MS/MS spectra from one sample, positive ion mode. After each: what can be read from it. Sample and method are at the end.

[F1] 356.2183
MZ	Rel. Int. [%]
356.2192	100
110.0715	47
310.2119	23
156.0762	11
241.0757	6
Composition C17H30N3O5+; not identified further. This scan alone may not settle the call. (p = 0.91). It comes off at 2.0 min.
Peaks:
  110.0715 C5H8N3+
  156.0762 C6H10N3O2+
  310.2119 C16H28N3O3+ (CH2O2 lost)
  356.2192 C17H30N3O5+ (precursor)
Structure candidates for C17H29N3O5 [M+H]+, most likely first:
  N(alpha)-acetyl-N(tele)-(1,4-dihydroxynonan-3-yl)-histidine, CCCCCC(O)C(CCO)n1cnc(CC(NC(C)=O)C(=O)O)c1: 0.10
  COC(CCCCCCCC(=O)NC(Cc1cnc[nH]1)C(=O)O)OC (in silico): 0.05
  none of these: 0.85

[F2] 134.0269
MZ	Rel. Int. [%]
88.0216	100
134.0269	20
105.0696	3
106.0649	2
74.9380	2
[M+H]+ of C4H7NO2S, probably Thiazolidine-4-carboxylic acid, O=C(O)C1CSCN1. Class: Carboxylic acids and derivatives. (p = 0.85). It comes off at 2.0 min.
Peaks:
  88.0216 C3H6NS+ (CH2O2 lost)
  134.0269 C4H8NO2S+ (precursor)
Structure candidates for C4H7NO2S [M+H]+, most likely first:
  Thiazolidine-4-carboxylic acid, O=C(O)C1CSCN1: 0.85
  none of these: 0.15

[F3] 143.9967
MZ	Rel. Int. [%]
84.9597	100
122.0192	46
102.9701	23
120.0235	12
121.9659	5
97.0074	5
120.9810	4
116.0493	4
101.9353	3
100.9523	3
Likely inorganic or metal-containing ion. This scan alone may not settle the call. (p = 0.78). It comes off at 2.0 min.

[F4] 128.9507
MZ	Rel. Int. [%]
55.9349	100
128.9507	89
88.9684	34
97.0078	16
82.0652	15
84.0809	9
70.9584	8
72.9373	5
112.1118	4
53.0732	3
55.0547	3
Likely inorganic or metal-containing ion. (p = 0.80). It comes off at 2.0 min.

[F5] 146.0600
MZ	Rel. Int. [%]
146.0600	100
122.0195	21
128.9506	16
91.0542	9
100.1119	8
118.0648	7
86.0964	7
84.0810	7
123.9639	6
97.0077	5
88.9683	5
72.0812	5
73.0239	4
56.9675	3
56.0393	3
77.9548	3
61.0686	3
Best ion formula, uncertain: C9H8NO+. This scan alone may not settle the call. It comes off at 2.1 min.

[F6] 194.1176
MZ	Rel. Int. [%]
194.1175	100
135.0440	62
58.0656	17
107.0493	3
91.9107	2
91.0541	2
Tentatively (4-carboxyphenyl)methyl-trimethylazanium, C[N+](C)(C)Cc1ccc(C(=O)O)cc1 (C11H16NO2, [M]+). (p = 0.58). It comes off at 2.1 min.
Peaks:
  58.0656 C3H8N+ (C8H8O2 lost)
  107.0493 C7H7O+ (C4H9NO lost)
  135.0440 C8H7O2+ (C3H9N lost)
  194.1175 C11H16NO2+ (precursor)
Structure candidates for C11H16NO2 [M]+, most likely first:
  (4-carboxyphenyl)methyl-trimethylazanium, C[N+](C)(C)Cc1ccc(C(=O)O)cc1: 0.58
  (3-carboxyphenyl)methyl-trimethylazanium, C[N+](C)(C)Cc1cccc(C(=O)O)c1: 0.06
  none of these: 0.36

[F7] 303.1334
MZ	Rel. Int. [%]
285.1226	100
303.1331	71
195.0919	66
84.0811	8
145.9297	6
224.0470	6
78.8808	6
Tentatively Aspergillspin B, OCC(O)C(O)CC(O)c1nccc2c1[nH]c1ccccc12 (C16H18N2O4, [M+H]+). (p = 0.51). It comes off at 2.2 min.
Peaks:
  84.0811 C5H10N+
  195.0919 C13H11N2+ (C3H8O4 lost)
  285.1226 C16H17N2O3+ (H2O lost)
  303.1331 C16H19N2O4+ (precursor)
Structure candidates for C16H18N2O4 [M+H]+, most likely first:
  Aspergillspin B, OCC(O)C(O)CC(O)c1nccc2c1[nH]c1ccccc12: 0.51
  none of these: 0.49

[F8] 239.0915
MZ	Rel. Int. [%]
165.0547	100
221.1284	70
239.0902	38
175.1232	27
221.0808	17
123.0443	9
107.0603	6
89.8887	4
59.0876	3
Best ion formula, uncertain: C12H15O5+. This spectrum alone may not be enough to confirm it. (p = 0.82). It comes off at 2.2 min.
Peaks:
  123.0443 C7H7O2+ (C5H8O3 lost)
  165.0547 C9H9O3+ (C3H6O2 lost)
  221.0808 C12H13O4+ (H2O lost)
  239.0902 C12H15O5+ (precursor)

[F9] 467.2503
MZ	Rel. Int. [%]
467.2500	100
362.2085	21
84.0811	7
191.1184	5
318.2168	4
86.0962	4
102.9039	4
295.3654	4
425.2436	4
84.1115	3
Ion C22H35N4O7+, likely [M+H]+ of C22H34N4O7; structure open. Class: Carboxylic acids and derivatives. This scan alone may not settle the call. (p = 0.78). It comes off at 2.2 min.
Peaks:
  84.0811 C5H10N+
  86.0962 C5H12N+
  191.1184 C11H15N2O+
  318.2168 C18H28N3O2+ (C4H7NO5 lost)
  362.2085 C19H28N3O4+ (C3H7NO3 lost)
  467.2500 C22H35N4O7+ (precursor)
Structure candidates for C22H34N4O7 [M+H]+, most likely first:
  CC(=O)NC(CCCCN=c1ccn(CCCCC(NC(C)=O)C(=O)O)c(C)c1O)C(=O)O: 0.11
  none of these: 0.89

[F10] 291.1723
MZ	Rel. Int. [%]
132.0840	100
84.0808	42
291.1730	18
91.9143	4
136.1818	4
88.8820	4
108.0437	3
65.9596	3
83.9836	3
Ion C13H27N2O3S+, likely [M+H]+ of C13H26N2O3S; structure open. This scan alone may not settle the call. (p = 0.81). It comes off at 2.2 min.
Peaks:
  84.0808 C5H10N+
  132.0840 C6H14NS+ (C7H13NO3 lost)
  291.1730 C13H27N2O3S+ (precursor)

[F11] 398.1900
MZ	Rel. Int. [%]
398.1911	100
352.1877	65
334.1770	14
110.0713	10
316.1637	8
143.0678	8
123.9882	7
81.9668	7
Best ion formula, uncertain: C18H28N3O7+. (p = 0.64). It comes off at 2.2 min.
Peaks:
  110.0713 C5H8N3+
  123.9882 CH2NO6+
  316.1637 C14H24N2O6+•
  334.1770 C17H24N3O4+ (CH2O2 + H2O lost)
  352.1877 C17H26N3O5+ (CH2O2 lost)
  398.1911 C18H28N3O7+ (precursor)

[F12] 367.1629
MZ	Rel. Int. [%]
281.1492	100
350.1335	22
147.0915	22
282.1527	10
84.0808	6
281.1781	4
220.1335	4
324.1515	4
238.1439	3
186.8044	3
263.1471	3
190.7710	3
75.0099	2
Candidate ion formulas, none certain: C19H24N2NaO4+ (score 0.69, explains 62%). Top candidate: [M+Na]+ of C19H24N2O4. Assuming C19H24N2NaO4+: peaks explained: 281.1492 C14H21N2O4+, 220.1335 C13H18NO2+, 147.0915 C9H11N2+, 84.0808 C5H10N+. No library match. It comes off at 2.2 min.

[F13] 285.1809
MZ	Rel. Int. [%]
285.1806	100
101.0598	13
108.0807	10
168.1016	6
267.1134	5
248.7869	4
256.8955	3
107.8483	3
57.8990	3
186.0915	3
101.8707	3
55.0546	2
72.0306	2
Best ion formula, uncertain: C14H25N2O4+. (p = 0.56). It comes off at 2.3 min.
Peaks:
  55.0546 C4H7+
  101.0598 C5H9O2+ (C9H16N2O2 lost)
  108.0807 C7H10N+ (C7H15NO4 lost)
  168.1016 C9H14NO2+ (C5H11NO2 lost)
  186.0915 C12H12NO+ (C2H13NO3 lost)
  285.1806 C14H25N2O4+ (precursor)

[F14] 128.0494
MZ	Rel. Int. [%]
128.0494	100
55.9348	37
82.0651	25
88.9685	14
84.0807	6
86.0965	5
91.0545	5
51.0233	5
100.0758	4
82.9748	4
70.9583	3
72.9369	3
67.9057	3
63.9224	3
Composition C9H6N+; not identified further. Another ion of the same compound would help confirm this. It comes off at 2.3 min.

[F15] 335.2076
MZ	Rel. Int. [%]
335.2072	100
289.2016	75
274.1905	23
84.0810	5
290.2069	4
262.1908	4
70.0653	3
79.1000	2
Precursor loses CH2O2 to 289.2016. Candidate ion formulas, none certain: C17H27N4O3+ (score 0.85, explains 85%). Top candidate: [M+H]+ of C17H26N4O3. Assuming C17H27N4O3+: peaks explained: 289.2016 C16H25N4O+, 274.1905 C16H24N3O+, 262.1908 C15H24N3O+, 84.0810 C5H10N+. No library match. It comes off at 2.3 min.

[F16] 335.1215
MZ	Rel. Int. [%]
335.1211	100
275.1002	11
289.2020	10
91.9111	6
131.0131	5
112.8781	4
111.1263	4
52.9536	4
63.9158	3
Composition C14H20N2NaO6+; not identified further. Another ion of the same compound would help confirm this. It comes off at 2.3 min.

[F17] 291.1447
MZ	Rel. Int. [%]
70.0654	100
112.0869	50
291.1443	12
Best ion formula, uncertain: C14H19N4O3+. This scan alone may not settle the call. (p = 0.70). It comes off at 2.4 min.
Peaks:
  70.0654 C4H8N+
  112.0869 C5H10N3+ (C9H9NO3 lost)
  291.1443 C14H19N4O3+ (precursor)

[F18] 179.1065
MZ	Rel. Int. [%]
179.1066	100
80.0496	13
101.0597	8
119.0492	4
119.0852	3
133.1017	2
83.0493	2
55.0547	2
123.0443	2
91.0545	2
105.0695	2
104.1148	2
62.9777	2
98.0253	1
Composition C11H15O2+; not identified further. (p = 0.99). It comes off at 2.4 min.
Peaks:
  55.0547 C4H7+ (C7H8O2 lost)
  83.0493 C5H7O+ (C6H8O lost)
  91.0545 C7H7+ (C4H8O2 lost)
  101.0597 C5H9O2+ (C6H6 lost)
  105.0695 C8H9+ (C3H6O2 lost)
  119.0492 C8H7O+ (C3H8O lost)
  119.0852 C9H11+ (C2H4O2 lost)
  123.0443 C7H7O2+ (C4H8 lost)
  133.1017 C10H13+ (CH2O2 lost)
  179.1066 C11H15O2+ (precursor)

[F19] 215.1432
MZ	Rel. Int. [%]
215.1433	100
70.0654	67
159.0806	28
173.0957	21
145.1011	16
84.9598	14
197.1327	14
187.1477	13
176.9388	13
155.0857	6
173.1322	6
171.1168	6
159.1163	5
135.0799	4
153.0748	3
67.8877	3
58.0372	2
Precursor loses H2O to 197.1327, CO to 187.1477, C3H6 to 173.0957, C4H8 to 159.0806. By mass alone: 173.1322 C13H17+, 171.1168 C13H15+, 159.1163 C12H15+, 155.0857 C12H11+, 145.1011 C11H13+. Formula: undetermined. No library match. It comes off at 2.4 min.

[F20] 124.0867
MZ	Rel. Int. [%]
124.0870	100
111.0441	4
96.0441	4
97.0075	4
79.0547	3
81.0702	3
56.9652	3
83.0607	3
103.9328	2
Best ion formula, uncertain: C6H10N3+. It comes off at 2.4 min.

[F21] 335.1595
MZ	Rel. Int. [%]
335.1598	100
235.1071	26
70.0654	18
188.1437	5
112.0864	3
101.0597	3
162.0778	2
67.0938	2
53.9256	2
Best ion formula, uncertain: C17H23N2O5+. (p = 0.60). It comes off at 2.4 min.
Peaks:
  70.0654 C4H8N+
  101.0597 C5H9O2+
  188.1437 C13H18N+ (C4H5NO5 lost)
  235.1071 C12H15N2O3+ (C5H8O2 lost)
  335.1598 C17H23N2O5+ (precursor)

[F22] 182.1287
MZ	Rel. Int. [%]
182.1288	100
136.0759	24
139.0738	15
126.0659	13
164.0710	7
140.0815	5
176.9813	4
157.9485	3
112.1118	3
Ion C9H16N3O+, likely [M+H]+ of C9H15N3O; structure open. (p = 0.71). It comes off at 2.4 min.
Peaks:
  112.1118 C7H14N+ (C2H2N2O lost)
  126.0659 C5H8N3O+ (C4H8 lost)
  136.0759 C8H10NO+ (CH6N2 lost)
  139.0738 C6H9N3O+•
  140.0815 C6H10N3O+ (C3H6 lost)
  182.1288 C9H16N3O+ (precursor)

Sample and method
Source: Mus musculus
Mass spectrometer: Q Exactive
Preparation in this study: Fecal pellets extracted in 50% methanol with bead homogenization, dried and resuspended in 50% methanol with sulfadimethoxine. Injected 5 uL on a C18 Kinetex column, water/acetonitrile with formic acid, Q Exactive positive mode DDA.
Sample: latitude and longitude as deposited: 40.10 N, 107.25 W; social defeat: SHC; method: C18 reverse phase, positive mode, Q Exactive; strain: C57BL/6N; time: day 48; material: feces; treatment: vehicle (borate-buffered saline); setting: normal light:dark cycle
Dataset: ONR Primary - Stool
MassIVE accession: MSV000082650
